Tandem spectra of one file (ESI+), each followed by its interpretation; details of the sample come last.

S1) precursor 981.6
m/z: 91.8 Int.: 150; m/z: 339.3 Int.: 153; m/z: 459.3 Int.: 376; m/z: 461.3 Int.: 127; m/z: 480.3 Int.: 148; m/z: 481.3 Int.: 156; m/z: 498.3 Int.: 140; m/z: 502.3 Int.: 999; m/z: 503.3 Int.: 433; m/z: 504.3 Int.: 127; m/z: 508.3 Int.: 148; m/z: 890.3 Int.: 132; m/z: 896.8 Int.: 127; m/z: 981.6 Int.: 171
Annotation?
Tentative composition C46H92N2NaO14P2+. Another ion of the same compound would help confirm this. (p = 0.56). Eluted at 34.1 min.

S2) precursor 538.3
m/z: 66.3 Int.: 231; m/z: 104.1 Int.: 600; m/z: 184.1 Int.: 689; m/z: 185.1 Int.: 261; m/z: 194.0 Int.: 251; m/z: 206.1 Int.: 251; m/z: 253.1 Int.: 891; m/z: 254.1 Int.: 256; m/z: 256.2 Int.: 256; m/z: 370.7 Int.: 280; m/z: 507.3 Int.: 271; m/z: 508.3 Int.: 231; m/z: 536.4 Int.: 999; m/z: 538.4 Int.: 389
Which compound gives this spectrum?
Tentative composition C26H53NO8P+. This spectrum alone may not be enough to confirm it. Eluted at 36.1 min.

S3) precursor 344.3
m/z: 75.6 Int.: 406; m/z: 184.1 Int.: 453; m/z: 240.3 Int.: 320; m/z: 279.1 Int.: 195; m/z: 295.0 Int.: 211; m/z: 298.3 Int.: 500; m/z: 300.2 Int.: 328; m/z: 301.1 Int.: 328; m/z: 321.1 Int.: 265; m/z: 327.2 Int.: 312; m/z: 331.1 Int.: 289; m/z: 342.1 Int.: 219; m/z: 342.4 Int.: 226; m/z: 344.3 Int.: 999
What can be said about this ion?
Tentative composition C19H38NO2S+. This spectrum alone may not be enough to confirm it. Eluted at 43.6 min.

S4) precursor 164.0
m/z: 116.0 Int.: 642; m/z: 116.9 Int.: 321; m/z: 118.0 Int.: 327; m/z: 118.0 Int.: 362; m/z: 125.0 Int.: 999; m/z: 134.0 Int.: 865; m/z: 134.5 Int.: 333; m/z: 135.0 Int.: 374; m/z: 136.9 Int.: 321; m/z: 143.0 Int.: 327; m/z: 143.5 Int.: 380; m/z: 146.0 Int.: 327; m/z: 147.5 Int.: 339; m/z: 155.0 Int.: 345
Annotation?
Reads as inorganic or metal-containing ion. A better scan would help confirm this. (p = 0.75). Eluted at 9.1 min.

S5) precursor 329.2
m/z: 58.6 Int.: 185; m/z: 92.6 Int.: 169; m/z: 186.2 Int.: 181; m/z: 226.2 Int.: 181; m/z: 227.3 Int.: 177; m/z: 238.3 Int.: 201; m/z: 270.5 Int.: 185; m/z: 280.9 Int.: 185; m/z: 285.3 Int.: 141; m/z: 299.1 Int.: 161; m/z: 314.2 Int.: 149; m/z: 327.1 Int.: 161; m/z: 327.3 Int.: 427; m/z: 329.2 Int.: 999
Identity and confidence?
Tentative composition C20H34NaO2+. Another ion of the same compound would help confirm this. Eluted at 37.8 min.

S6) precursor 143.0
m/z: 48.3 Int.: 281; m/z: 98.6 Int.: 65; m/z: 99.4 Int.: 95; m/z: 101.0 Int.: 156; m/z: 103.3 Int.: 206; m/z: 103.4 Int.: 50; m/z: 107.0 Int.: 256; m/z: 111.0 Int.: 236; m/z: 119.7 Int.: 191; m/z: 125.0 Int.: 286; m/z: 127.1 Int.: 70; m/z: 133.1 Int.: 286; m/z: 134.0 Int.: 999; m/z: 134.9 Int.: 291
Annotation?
Reads as inorganic or metal-containing ion. A better scan would help confirm this. (p = 0.59). Eluted at 6.5 min.

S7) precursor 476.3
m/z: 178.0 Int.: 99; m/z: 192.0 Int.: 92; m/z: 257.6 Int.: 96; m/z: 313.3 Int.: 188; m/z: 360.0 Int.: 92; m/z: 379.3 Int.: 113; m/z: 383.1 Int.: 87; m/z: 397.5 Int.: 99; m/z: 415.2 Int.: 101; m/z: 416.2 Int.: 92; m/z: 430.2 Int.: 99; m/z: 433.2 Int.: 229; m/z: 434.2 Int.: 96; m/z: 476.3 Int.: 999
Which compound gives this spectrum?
Tentative composition C21H44NNaO7P+. Another ion of the same compound would help confirm this. Eluted at 33.0 min.

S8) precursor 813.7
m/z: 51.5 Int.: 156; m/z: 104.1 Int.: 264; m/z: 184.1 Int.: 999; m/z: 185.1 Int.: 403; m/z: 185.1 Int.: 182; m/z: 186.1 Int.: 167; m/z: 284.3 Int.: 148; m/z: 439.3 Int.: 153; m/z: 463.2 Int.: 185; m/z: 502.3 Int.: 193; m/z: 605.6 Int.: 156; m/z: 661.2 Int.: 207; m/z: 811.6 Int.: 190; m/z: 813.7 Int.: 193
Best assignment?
Tentative composition C47H94N2O6P+. A better scan would help confirm this. Eluted at 34.4 min.

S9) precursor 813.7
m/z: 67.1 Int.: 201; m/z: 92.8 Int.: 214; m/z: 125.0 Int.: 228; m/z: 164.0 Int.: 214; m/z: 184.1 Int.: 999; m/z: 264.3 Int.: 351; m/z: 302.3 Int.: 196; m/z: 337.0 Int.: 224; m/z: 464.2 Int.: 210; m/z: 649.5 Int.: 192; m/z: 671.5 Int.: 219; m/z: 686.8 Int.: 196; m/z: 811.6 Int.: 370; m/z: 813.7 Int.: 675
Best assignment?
Tentative composition C47H94N2O6P+. A better scan would help confirm this. Eluted at 34.9 min.

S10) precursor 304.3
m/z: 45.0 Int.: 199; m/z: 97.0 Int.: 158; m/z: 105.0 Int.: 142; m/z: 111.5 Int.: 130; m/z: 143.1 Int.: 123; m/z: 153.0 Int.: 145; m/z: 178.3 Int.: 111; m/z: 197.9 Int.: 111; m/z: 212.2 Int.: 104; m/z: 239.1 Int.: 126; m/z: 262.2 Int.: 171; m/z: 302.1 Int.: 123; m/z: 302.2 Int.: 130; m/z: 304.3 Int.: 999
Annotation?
Tentative composition C21H38N+. A better scan would help confirm this. Eluted at 36.7 min.

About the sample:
Organism or sample type: Mus musculus
MS platform: maXis
Study design: Mass spectrometry of mouse samples from a maternal immune stimulation model of autism. Samples cover feces, intestine, cecum, brain and serum, plus plant feed and control runs.
This injection: material: intestine
Title: Autism MIA mouse model 20140808
MassIVE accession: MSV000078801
